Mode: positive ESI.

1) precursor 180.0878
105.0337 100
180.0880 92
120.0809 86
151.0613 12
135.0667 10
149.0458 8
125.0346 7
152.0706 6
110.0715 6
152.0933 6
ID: Best ion formula, uncertain: C7H10N5O+. This spectrum alone may not be enough to confirm it. Retention 1.9 min.

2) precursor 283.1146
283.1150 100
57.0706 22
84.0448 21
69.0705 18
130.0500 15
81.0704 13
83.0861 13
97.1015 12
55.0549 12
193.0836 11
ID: Fragments with one fitting formula: 130.0500 C5H8NO3+, 97.1015 C7H13+, 84.0448 C4H6NO+, 83.0861 C6H11+, 81.0704 C6H9+, 69.0705 C5H9+, 57.0706 C4H9+, 55.0549 C4H7+. Possible markers: 84.0448 (glutamate or glutamine fragment). Retention 1.9 min.

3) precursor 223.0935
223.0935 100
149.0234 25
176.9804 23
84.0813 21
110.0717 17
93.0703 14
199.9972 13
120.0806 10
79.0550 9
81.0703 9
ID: Fragments with one fitting formula: 120.0806 C8H10N+, 93.0703 C7H9+, 81.0703 C6H9+, 79.0550 C6H7+. Possible markers: 120.0806 (phenylalanine immonium). Retention 1.9 min.

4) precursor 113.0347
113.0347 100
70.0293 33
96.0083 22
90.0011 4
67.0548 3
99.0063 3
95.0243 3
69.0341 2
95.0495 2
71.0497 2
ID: Tentatively Uracil, O=c1cc[nH]c(=O)[nH]1 (C4H4N2O2, [M+H]+). Likely class: Diazines. (p = 0.66). Retention 1.9 min.
Fragment ions: m/z 70.0293 C3H4NO+ loss of HNCO | m/z 95.0243 C4H3N2O+ loss of H2O | m/z 96.0083 C4H2NO2+ loss of NH3 | m/z 113.0347 C4H5N2O2+ (precursor)
Possible structures for C4H4N2O2 [M+H]+ (probability): Uracil, O=c1cc[nH]c(=O)[nH]1: 0.66 | not listed: 0.34

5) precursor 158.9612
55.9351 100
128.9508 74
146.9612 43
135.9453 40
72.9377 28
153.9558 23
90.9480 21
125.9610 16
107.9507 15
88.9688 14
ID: Likely inorganic or metal-containing ion. (p = 0.80). Retention 1.9 min.

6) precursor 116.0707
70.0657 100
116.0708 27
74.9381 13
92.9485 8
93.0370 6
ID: Tentatively Proline, O=C(O)C1CCCN1 (C5H9NO2, [M+H]+). Likely class: Carboxylic acids and derivatives. (p = 0.53). Retention 1.9 min.
Fragment ions: m/z 70.0657 C4H8N+ loss of CH2O2 | m/z 116.0708 C5H10NO2+ (precursor)
Possible structures for C5H9NO2 [M+H]+ (probability): Proline, O=C(O)C1CCCN1: 0.53 | not listed: 0.47

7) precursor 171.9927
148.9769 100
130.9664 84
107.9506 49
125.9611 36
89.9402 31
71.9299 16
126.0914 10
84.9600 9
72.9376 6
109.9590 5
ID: Likely inorganic or metal-containing ion. (p = 0.80). Retention 1.9 min.

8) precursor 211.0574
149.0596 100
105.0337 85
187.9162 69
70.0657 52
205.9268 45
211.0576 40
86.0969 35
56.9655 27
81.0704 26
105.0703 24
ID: Fragments with one fitting formula: 81.0704 C6H9+. Retention 1.9 min.

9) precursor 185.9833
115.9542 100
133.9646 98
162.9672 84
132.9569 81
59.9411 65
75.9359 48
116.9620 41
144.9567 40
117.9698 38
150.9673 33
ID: Likely inorganic or metal-containing ion. (p = 0.80). Retention 2.0 min.

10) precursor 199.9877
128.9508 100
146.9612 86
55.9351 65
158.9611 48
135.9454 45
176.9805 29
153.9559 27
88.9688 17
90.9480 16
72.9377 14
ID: Likely inorganic or metal-containing ion. (p = 0.80). Retention 2.0 min.

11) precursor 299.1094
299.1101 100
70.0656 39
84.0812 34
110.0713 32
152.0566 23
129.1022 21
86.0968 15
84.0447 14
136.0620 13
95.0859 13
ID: Formula candidates: C10H15N6O5+ 0.83. Top candidate: [M+H]+ of C10H14N6O5. Under C10H15N6O5+: fragment formulas: 136.0620 C5H6N5+, 129.1022 C6H13N2O+, 110.0713 C5H8N3+, 86.0968 C5H12N+, 84.0812 C5H10N+, 84.0447 C4H6NO+, 70.0656 C4H8N+. Retention 2.0 min.

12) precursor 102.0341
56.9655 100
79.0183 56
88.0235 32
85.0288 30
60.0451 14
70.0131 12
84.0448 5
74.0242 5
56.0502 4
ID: Best ion formula, uncertain: C7H4N+. This ion alone may not settle the call. Some main peaks are unassigned, so the spectrum may be mixed. Retention 2.0 min.

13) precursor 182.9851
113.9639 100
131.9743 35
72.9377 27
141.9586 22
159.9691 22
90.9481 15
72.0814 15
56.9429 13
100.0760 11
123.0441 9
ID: Likely inorganic or metal-containing ion. (p = 0.80). Retention 2.0 min.

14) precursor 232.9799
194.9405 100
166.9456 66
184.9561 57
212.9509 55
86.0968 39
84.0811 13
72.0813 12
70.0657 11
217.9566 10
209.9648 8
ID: Likely inorganic or metal-containing ion. (p = 0.80). Retention 2.0 min.

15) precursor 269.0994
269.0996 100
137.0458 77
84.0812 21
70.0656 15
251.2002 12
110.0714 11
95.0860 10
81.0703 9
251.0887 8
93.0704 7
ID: Formula candidates: C9H13N6O4+ 0.51. Top candidate: [M+H]+ of C9H12N6O4. Under C9H13N6O4+: main product ions: 251.0887 C9H11N6O3+, 137.0458 C5H5N4O+, 110.0714 C5H8N3+, 84.0812 C5H10N+, 70.0656 C4H8N+. Retention 2.0 min.

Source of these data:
Organism: Golden Syrian hamster
Instrument: Q Exactive Plus
Material: liver
Health: infected with Leishmania donovani
Treatment: no antibiotics
Method: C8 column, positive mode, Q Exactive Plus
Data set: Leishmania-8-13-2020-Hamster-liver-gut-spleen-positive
